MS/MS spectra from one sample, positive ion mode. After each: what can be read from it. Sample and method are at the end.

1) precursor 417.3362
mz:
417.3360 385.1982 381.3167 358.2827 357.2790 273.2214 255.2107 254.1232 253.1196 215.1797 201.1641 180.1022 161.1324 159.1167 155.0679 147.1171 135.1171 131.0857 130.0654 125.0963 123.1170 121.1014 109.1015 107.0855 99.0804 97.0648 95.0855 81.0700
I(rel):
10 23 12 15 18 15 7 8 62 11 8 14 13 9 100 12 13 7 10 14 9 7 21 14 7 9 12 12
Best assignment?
The ion is C27H45O3+. Some main peaks are unassigned, so the spectrum may be mixed. Eluted at 275 s.

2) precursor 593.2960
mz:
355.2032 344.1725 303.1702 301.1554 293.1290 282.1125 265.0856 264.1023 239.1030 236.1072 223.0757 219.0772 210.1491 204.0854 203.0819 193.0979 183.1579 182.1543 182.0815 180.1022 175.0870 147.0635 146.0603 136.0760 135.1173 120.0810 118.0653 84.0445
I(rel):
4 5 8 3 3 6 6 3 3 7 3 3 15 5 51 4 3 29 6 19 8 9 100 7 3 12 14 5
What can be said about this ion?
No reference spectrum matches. Formula: undetermined. By mass alone: 136.0760 C8H10NO+, 120.0810 C8H10N+, 118.0653 C8H8N+. Eluted at 275 s.

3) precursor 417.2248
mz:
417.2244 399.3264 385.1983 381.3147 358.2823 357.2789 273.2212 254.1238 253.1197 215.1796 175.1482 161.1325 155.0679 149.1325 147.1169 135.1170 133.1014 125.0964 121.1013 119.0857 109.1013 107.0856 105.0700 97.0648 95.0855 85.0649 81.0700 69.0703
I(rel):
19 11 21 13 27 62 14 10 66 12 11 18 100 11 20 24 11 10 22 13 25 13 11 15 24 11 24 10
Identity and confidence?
Tentative composition C22H34NaO6+. Eluted at 276 s.
Annotated peaks: 417.2244 precursor; 385.1983 C21H30NaO5+ (CH4O lost); 273.2212 C19H29O+; 253.1197 C15H18NaO2+; 215.1796 C16H23+; 175.1482 C13H19+; 161.1325 C12H17+; 155.0679 C6H12NaO3+; 149.1325 C11H17+; 147.1169 C11H15+; 135.1170 C10H15+; 133.1014 C10H13+; 125.0964 C8H13O+; 121.1013 C9H13+; 119.0857 C9H11+; 109.1013 C8H13+; 107.0856 C8H11+; 105.0700 C8H9+; 97.0648 C6H9O+; 95.0855 C7H11+; 85.0649 C5H9O+; 81.0700 C6H9+; 69.0703 C5H9+

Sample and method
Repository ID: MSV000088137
